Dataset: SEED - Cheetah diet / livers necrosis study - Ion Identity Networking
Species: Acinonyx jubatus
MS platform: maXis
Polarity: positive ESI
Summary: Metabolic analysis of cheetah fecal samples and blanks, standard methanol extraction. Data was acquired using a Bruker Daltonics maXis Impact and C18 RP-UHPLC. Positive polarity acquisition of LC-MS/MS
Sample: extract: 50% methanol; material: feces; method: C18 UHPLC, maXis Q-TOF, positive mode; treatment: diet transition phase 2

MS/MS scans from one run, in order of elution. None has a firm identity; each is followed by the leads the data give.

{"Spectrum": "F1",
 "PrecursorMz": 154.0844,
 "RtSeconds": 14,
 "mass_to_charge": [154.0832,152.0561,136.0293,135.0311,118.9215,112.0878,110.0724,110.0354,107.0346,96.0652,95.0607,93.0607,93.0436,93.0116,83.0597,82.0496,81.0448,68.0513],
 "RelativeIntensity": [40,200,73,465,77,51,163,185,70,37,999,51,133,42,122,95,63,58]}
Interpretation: Ion formula probably C6H13NNaO2+. Another ion of the same compound would help confirm this. Much of the strong signal is not assigned to this ion.

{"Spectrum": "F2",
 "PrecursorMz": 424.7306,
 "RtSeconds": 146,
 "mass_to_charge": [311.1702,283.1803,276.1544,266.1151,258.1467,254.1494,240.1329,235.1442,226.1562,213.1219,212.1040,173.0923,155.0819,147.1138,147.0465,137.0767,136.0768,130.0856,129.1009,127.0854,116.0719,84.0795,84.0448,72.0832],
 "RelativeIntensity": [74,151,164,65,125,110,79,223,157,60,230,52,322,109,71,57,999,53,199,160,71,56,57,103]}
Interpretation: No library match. No confident formula. By mass alone: 173.0923 C7H13N2O3+, 155.0819 C7H11N2O2+, 136.0768 C8H10NO+, 84.0448 C4H6NO+. Possible markers: 136.0768 (tyrosine immonium).

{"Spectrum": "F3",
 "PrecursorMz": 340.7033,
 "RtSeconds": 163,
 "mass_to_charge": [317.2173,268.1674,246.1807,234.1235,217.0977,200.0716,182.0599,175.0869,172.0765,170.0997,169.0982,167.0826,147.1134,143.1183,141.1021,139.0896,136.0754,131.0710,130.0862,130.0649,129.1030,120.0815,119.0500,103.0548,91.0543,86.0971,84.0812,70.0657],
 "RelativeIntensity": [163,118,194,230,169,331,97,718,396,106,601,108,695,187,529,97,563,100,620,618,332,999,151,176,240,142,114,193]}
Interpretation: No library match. No confident formula. By mass alone: 130.0649 C9H8N+, 129.1030 C6H13N2O+, 120.0815 C8H10N+, 103.0548 C8H7+, 91.0543 C7H7+, 86.0971 C5H12N+, 84.0812 C5H10N+, 70.0657 C4H8N+. Possible markers: 130.0649 (indole methylene), 120.0815 (phenylalanine immonium), 91.0543 (benzyl or tropylium).
